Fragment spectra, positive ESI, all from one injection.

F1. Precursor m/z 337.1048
small peaks [0-10%] at m/z 55.055 [C4H7+] 67.055 [C5H7+] 81.070 [C6H9+] 91.054 [C7H7+] 93.070 [C7H9+] 95.086 [C7H11+] 98.984 99.081 [C6H11O+] 109.065 [C7H9O+] 109.101 [C8H13+] 121.101 [C9H13+] 127.076 [C7H11O2+] 149.060 [C9H9O2+ (C9H9NaO3 lost)] 181.084 195.099 225.053 [C12H10NaO3+ (C6H8O2 lost)] 226.056 281.115 [C16H18NaO3+ (C2O2 lost)] 319.227.
big peaks [30-100%] at m/z 337.105 [C18H18NaO5+ (precursor)].
ID: Ion formula probably C18H18NaO5+. Elutes at 3.9 min.

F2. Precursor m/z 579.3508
small peaks [0-10%] at m/z 111.081 [C7H11O+] 119.086 [C9H11+] 191.107 [C12H15O2+].
mid-size peaks [10-30%] at m/z 59.050 [C3H7O+] 67.055 [C5H7+] 81.070 [C6H9+] 83.086 [C6H11+] 85.065 [C5H9O+] 93.070 [C7H9+] 95.049 [C6H7O+] 97.102 [C7H13+] 105.070 [C8H9+] 107.086 [C8H11+] 109.065 [C7H9O+] 109.101 [C8H13+] 121.102 [C9H13+] 123.042 [C5H8NaO2+] 127.112 [C8H15O+] 133.086 [C6H13O3+] 133.102 [C10H13+] 167.106 [C10H15O2+] 189.113 [C9H17O4+] 363.216 447.343 [C26H48NaO4+ (C4H4O5 lost)].
big peaks [30-100%] at m/z 89.060 [C4H9O2+] 95.086 [C7H11+] 125.096 [C8H13O+] 579.352 [C30H52NaO9+ (precursor)].
ID: Ion formula probably C30H52NaO9+. Another ion of the same compound would help confirm this. Elutes at 3.9 min.

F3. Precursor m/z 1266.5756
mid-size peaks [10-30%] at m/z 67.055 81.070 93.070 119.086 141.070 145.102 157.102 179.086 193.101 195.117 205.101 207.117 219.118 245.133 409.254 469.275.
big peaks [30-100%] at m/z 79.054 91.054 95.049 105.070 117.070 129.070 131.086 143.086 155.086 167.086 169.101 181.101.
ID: Small ions: 169.101 C13H13+, 157.102 C12H13+, 155.086 C12H11+, 145.102 C11H13+, 143.086 C11H11+, 141.070 C11H9+, 131.086 C10H11+, 129.070 C10H9+, 119.086 C9H11+, 117.070 C9H9+, 105.070 C8H9+, 95.049 C6H7O+, 93.070 C7H9+, 91.054 C7H7+, 81.070 C6H9+, 79.054 C6H7+, 67.055 C5H7+. Often a marker: 91.054 (benzyl or tropylium); isomers are possible. Elutes at 3.9 min.

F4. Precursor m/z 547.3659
small peaks [0-10%] at m/z 57.070 [C4H9+] 71.086 [C5H11+] 79.054 [C6H7+] 93.070 [C7H9+] 99.044 [C5H7O2+] 111.081 [C7H11O+] 123.080 133.101 [C10H13+] 151.112 [C10H15O+] 189.113 [C9H17O4+] 201.148 [C11H21O3+].
mid-size peaks [10-30%] at m/z 55.055 [C4H7+] 59.050 [C3H7O+] 67.055 [C5H7+] 81.070 [C6H9+] 83.086 [C6H11+] 89.060 95.086 [C7H11+] 97.101 [C7H13+] 99.080 [C6H11O+] 107.086 [C8H11+] 109.101 [C8H13+] 125.096 [C8H13O+] 213.113 [C11H17O4+] 227.128 [C12H19O4+] 281.212 [C17H29O3+].
big peaks [30-100%] at m/z 163.076 [C10H11O2+] 547.366 [C32H51O7+ (precursor)].
ID: Ion formula probably C32H51O7+. Another ion of the same compound would help confirm this. Elutes at 3.9 min.

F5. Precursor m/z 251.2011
mid-size peaks [10-30%] at m/z 55.018 [C3H3O+ (C13H24O lost)] 55.055 [C4H7+ (C12H20O2 lost)] 57.070 [C4H9+ (C12H18O2 lost)] 85.065 [C5H9O+ (C11H18O lost)] 97.065 [C6H9O+ (C10H18O lost)] 111.081 [C7H11O+ (C9H16O lost)] 123.117 [C9H15+ (C7H12O2 lost)] 133.101 [C10H13+ (C6H14O2 lost)] 165.128 [C11H17O+ (C5H10O lost)].
big peaks [30-100%] at m/z 59.050 [C3H7O+ (C13H20O lost)] 67.055 [C5H7+ (C11H20O2 lost)] 69.070 [C5H9+ (C11H18O2 lost)] 71.086 [C5H11+ (C11H16O2 lost)] 81.070 [C6H9+ (C10H18O2 lost)] 93.070 [C7H9+ (C9H18O2 lost)] 95.086 [C7H11+ (C9H16O2 lost)] 99.081 [C6H11O+ (C10H16O lost)] 107.086 [C8H11+ (C8H16O2 lost)] 109.101 [C8H13+ (C8H14O2 lost)] 119.086 [C9H11+ (C7H16O2 lost)] 121.101 [C9H13+ (C7H14O2 lost)] 125.096 [C8H13O+ (C8H14O lost)] 135.117 [C10H15+ (C6H12O2 lost)] 137.096 [C9H13O+ (C7H14O lost)] 155.107 [C9H15O2+ (C7H12 lost)] 195.115 233.190 [C16H25O+ (H2O lost)] 251.200 [C16H27O2+ (precursor)].
ID: Composition C16H27O2+; not identified further. Elutes at 4.0 min.

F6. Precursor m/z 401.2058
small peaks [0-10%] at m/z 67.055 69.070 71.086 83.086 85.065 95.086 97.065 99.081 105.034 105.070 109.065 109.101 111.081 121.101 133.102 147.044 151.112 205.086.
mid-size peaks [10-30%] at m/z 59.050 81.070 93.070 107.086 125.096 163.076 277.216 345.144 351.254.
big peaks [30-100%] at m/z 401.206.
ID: Precursor loses C4H8 to 345.144. Small ions: 151.112 C10H15O+, 133.102 C10H13+, 121.101 C9H13+, 111.081 C7H11O+, 109.101 C8H13+, 107.086 C8H11+, 105.070 C8H9+, 99.081 C6H11O+, 95.086 C7H11+, 93.070 C7H9+, 83.086 C6H11+, 81.070 C6H9+, 71.086 C5H11+, 69.070 C5H9+, 67.055 C5H7+, 59.050 C3H7O+. Elutes at 4.0 min.

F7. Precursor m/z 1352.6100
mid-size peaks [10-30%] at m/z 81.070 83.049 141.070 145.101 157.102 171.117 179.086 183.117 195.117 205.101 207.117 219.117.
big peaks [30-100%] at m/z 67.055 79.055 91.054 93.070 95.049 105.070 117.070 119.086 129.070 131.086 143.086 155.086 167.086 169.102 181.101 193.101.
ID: Small ions: 171.117 C13H15+, 169.102 C13H13+, 157.102 C12H13+, 155.086 C12H11+, 145.101 C11H13+, 143.086 C11H11+, 141.070 C11H9+, 131.086 C10H11+, 129.070 C10H9+, 119.086 C9H11+, 117.070 C9H9+, 105.070 C8H9+, 93.070 C7H9+, 91.054 C7H7+, 83.049 C5H7O+, 81.070 C6H9+, 79.055 C6H7+, 67.055 C5H7+. Often a marker: 91.054 (benzyl or tropylium); isomers are possible. Elutes at 4.0 min.

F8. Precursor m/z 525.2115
mid-size peaks [10-30%] at m/z 71.050 [C4H7O+] 81.070 [C6H9+] 89.060 [C4H9O2+] 93.070 [C7H9+] 95.086 [C7H11+] 99.044 [C5H7O2+] 99.080 [C6H11O+] 109.065 [C7H9O+] 109.101 [C8H13+] 111.081 [C7H11O+] 119.086 [C9H11+] 121.101 [C9H13+] 123.081 133.101 [C10H13+] 143.107 [C8H15O2+] 149.096 [C10H13O+] 151.112 [C10H15O+] 153.091 [C9H13O2+] 155.107 [C9H15O2+] 163.112 [C11H15O+] 221.154 [C14H21O2+] 305.099 [C14H18NaO6+].
big peaks [30-100%] at m/z 107.086 [C8H11+] 125.096 [C8H13O+] 127.112 [C8H15O+] 157.084 [C6H14NaO3+] 261.110 [C13H18NaO4+] 525.211 [C27H34NaO9+ (precursor)].
ID: Ion C27H34NaO9+, likely [M+Na]+ of C27H34O9; structure open. This scan alone may not settle the call. Elutes at 3.9 min.

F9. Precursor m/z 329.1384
small peaks [0-10%] at m/z 91.054 93.070 120.053 125.096 [C8H13O+] 128.107 150.063 156.139.
mid-size peaks [10-30%] at m/z 105.034 [C7H5O+] 164.079.
big peaks [30-100%] at m/z 119.049 [C8H7O+] 149.060 [C9H9O2+ (C10H12O3 lost)] 163.076 [C10H11O2+ (C9H10O3 lost)].
ID: [M+H]+ of C19H20O5; best candidate, uncertain: 2-(2-benzoyloxyethoxy)ethyl 4-methylbenzoate, Cc1ccc(C(=O)OCCOCCOC(=O)c2ccccc2)cc1. Class: Benzene and substituted derivatives. Elutes at 4.0 min.
Ranked candidates for C19H20O5 [M+H]+: 2-(2-benzoyloxyethoxy)ethyl 4-methylbenzoate, Cc1ccc(C(=O)OCCOCCOC(=O)c2ccccc2)cc1 0.61 | none of these 0.39

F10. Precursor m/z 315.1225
mid-size peaks [10-30%] at m/z 105.034 [C7H5O+ benzoyl] 150.063.
big peaks [30-100%] at m/z 149.060 [C9H9O2+ from *CCOC(=O)c1ccccc1].
ID: [M+H]+ of C18H18O5, probably Diethylene glycol dibenzoate, O=C(OCCOCCOC(=O)c1ccccc1)c1ccccc1. Elutes at 4.0 min.
Ranked candidates for C18H18O5 [M+H]+: Diethylene glycol dibenzoate, O=C(OCCOCCOC(=O)c1ccccc1)c1ccccc1 0.84 | none of these 0.16

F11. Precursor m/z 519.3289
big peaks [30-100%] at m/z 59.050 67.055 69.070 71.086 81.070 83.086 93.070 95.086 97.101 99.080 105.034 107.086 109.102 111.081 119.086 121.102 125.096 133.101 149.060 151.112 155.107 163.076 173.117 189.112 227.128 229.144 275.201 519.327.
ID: Ranked ion formulas (unconfirmed): C25H47N2O9+ 0.17; C30H47O7+ 0.13. Small ions: 155.107 C9H15O2+, 151.112 C10H15O+, 133.101 C10H13+, 121.102 C9H13+, 119.086 C9H11+, 109.102 C8H13+, 107.086 C8H11+, 97.101 C7H13+, 95.086 C7H11+, 93.070 C7H9+, 83.086 C6H11+, 81.070 C6H9+, 71.086 C5H11+, 69.070 C5H9+, 67.055 C5H7+, 59.050 C3H7O+. Elutes at 4.0 min.

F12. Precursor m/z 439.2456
small peaks [0-10%] at m/z 55.055 [C4H7+] 57.070 81.070 [C6H9+] 89.060 [C4H9O2+] 93.070 [C7H9+] 95.086 99.080 107.086 109.102 111.081 119.086 121.101 123.080 125.096 134.984 149.060 [C9H9O2+] 151.112 181.993 199.001 [C4H8O7P+] 255.063 291.099 309.108 311.125 [C12H24O7P+ (C8H16O lost)].
mid-size peaks [10-30%] at m/z 152.995 [C3H6O5P+] 162.979 [C4H4O5P+] 235.037 [C8H12O6P+] 237.053 [C8H14O6P+].
big peaks [30-100%] at m/z 180.990 [C4H6O6P+].
ID: Ion C20H40O8P+, likely [M+H]+ of C20H39O8P; structure open. Elutes at 3.9 min.
Ranked candidates for C20H39O8P [M+H]+: CCCCOC(=O)C(CC(=O)OCCCCO)P(=O)(OCCCC)OCCCC (in silico) 0.12 | CCCCOC(=O)C(CC(=O)OCC(O)CC)P(=O)(OCCCC)OCCCC (in silico) 0.03 | none of these 0.85

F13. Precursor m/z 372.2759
mid-size peaks [10-30%] at m/z 55.055 [C4H7+] 57.070 [C4H9+] 67.055 [C5H7+] 69.070 [C5H9+] 71.049 [C4H7O+] 71.086 [C5H11+] 83.086 [C6H11+] 91.054 [C7H7+] 95.086 [C7H11+] 97.065 [C6H9O+] 99.044 [C5H7O2+] 99.081 [C6H11O+] 105.070 [C8H9+] 107.086 [C8H11+] 109.101 [C8H13+] 121.101 [C9H13+] 123.081 125.096 [C8H13O+] 127.112 [C8H15O+] 133.102 [C10H13+] 147.116 [C11H15+] 165.128 [C11H17O+] 331.163 372.280.
big peaks [30-100%] at m/z 81.070 [C6H9+] 85.029 [C4H5O2+] 93.070 [C7H9+] 111.081 [C7H11O+].
ID: Ion formula probably C20H38NO5+. Elutes at 3.9 min.

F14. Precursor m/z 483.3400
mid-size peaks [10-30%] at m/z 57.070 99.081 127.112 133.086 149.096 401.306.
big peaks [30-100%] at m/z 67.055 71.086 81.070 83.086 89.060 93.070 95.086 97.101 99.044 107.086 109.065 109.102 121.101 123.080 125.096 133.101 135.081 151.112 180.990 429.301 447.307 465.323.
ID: Small ions: 151.112 C10H15O+, 149.096 C10H13O+, 135.081 C9H11O+, 133.101 C10H13+, 127.112 C8H15O+, 121.101 C9H13+, 109.102 C8H13+, 107.086 C8H11+, 99.081 C6H11O+, 97.101 C7H13+, 95.086 C7H11+, 93.070 C7H9+, 89.060 C4H9O2+, 83.086 C6H11+, 81.070 C6H9+, 71.086 C5H11+, 67.055 C5H7+, 57.070 C4H9+. Often a marker: 89.060 (polyethylene glycol unit); isomers are possible. Elutes at 4.0 min.

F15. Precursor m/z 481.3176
small peaks [0-10%] at m/z 69.070 [C5H9+] 71.050 [C4H7O+] 71.086 [C5H11+] 85.065 [C5H9O+] 95.049 [C6H7O+] 97.065 [C6H9O+] 97.102 [C7H13+] 99.044 [C5H7O2+] 105.070 [C8H9+] 109.065 [C7H9O+] 121.102 [C9H13+] 133.087 135.081 [C9H11O+] 145.102 [C11H13+] 149.097 [C10H13O+] 155.107 [C9H15O2+] 159.118 [C12H15+] 180.991.
mid-size peaks [10-30%] at m/z 81.070 [C6H9+] 89.060 93.070 [C7H9+] 95.086 [C7H11+] 107.086 [C8H11+] 109.101 [C8H13+] 123.081 125.096 [C8H13O+] 133.101 [C10H13+].
big peaks [30-100%] at m/z 481.317 [C27H45O7+ (precursor)].
ID: Composition C27H45O7+; not identified further. This scan alone may not settle the call. Elutes at 4.0 min.

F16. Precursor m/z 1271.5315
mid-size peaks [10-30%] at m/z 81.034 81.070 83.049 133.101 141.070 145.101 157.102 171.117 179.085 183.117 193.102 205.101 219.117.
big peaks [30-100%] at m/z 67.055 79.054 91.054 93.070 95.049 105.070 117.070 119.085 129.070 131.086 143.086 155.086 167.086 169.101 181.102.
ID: Small ions: 171.117 C13H15+, 169.101 C13H13+, 157.102 C12H13+, 155.086 C12H11+, 145.101 C11H13+, 143.086 C11H11+, 141.070 C11H9+, 133.101 C10H13+, 131.086 C10H11+, 129.070 C10H9+, 119.085 C9H11+, 117.070 C9H9+, 105.070 C8H9+, 93.070 C7H9+, 91.054 C7H7+, 83.049 C5H7O+, 81.070 C6H9+, 81.034 C5H5O+, 79.054 C6H7+, 67.055 C5H7+. Often a marker: 91.054 (benzyl or tropylium); isomers are possible. Elutes at 3.9 min.

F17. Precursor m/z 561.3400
mid-size peaks [10-30%] at m/z 59.050 [C3H7O+] 67.055 [C5H7+] 81.070 [C6H9+] 83.049 [C5H7O+] 83.086 [C6H11+] 93.070 [C7H9+] 97.065 [C6H9O+] 97.101 [C7H13+] 107.086 [C8H11+] 109.101 [C8H13+] 111.080 [C7H11O+] 121.101 [C9H13+] 123.081 133.101 [C10H13+] 137.096 [C9H13O+] 147.117 [C11H15+] 155.107 [C9H15O2+] 163.112 [C11H15O+] 175.097 [C8H15O4+] 189.091 [C12H13O2+] 207.101 [C12H15O3+] 345.204 [C19H30NaO4+] 445.255 [C24H38NaO6+ (C6H12O2 lost)] 447.348 [C28H47O4+ (C2H3NaO4 lost)].
big peaks [30-100%] at m/z 95.086 [C7H11+] 125.096 [C8H13O+] 227.128 [C12H19O4+] 561.342 [C30H50NaO8+ (precursor)].
ID: Ion C30H50NaO8+, likely [M+Na]+ of C30H50O8; structure open. This scan alone may not settle the call. Elutes at 3.9 min.

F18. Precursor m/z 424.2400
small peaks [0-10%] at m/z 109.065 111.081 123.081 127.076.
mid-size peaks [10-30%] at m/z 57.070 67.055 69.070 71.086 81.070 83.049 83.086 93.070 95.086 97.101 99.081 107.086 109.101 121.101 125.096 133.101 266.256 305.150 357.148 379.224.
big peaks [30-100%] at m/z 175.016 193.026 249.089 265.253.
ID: Small ions: 133.101 C10H13+, 127.076 C7H11O2+, 125.096 C8H13O+, 121.101 C9H13+, 111.081 C7H11O+, 109.101 C8H13+, 107.086 C8H11+, 97.101 C7H13+, 95.086 C7H11+, 93.070 C7H9+, 83.086 C6H11+, 83.049 C5H7O+, 81.070 C6H9+, 71.086 C5H11+, 69.070 C5H9+, 67.055 C5H7+, 57.070 C4H9+. Elutes at 4.0 min.

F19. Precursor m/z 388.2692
small peaks [0-10%] at m/z 55.018 [C3H3O+] 57.070 [C4H9+] 67.055 [C5H7+] 83.049 [C5H7O+] 83.086 [C6H11+] 95.049 [C6H7O+] 99.081 [C6H11O+] 101.060 [C5H9O2+] 119.086 [C9H11+] 121.101 [C9H13+] 125.096 [C8H13O+] 191.107 [C12H15O2+ (C8H23NO4 lost)] 219.061.
mid-size peaks [10-30%] at m/z 55.055 [C4H7+] 81.070 [C6H9+] 91.054 [C7H7+] 95.086 [C7H11+] 107.086 [C8H11+] 109.101 [C8H13+] 111.081 [C7H11O+] 149.060 [C9H9O2+] 149.096 [C10H13O+] 167.107 [C10H15O2+] 209.118 [C12H17O3+ (C8H21NO3 lost)] 353.233 [C20H33O5+ (H2O + NH3 lost)].
big peaks [30-100%] at m/z 59.050 [C3H7O+] 93.070 [C7H9+] 233.079.
ID: Ion C20H38NO6+, likely [M+NH4]+ of C20H34O6; structure open. Elutes at 3.9 min.
Ranked candidates for C20H34O6 [M+NH4]+: C=C1CC(C)C(O)C(C)C(O)C(C)C(=O)OC(C)C(C)C(O)C(C)C1=O 0.11 | CCC1OC(=O)C(C)C(=O)C(C)C(O)C(C)CCC(=O)C(C)C(O)C1C 0.07 | none of these 0.82

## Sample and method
Species: Homo sapiens
Mass spectrometer: Q Exactive
Run details: material: oral cavity swab; time: day 6; extract: ethanol-water (9:1); method: C18 reverse phase, positive ESI, Q Exactive
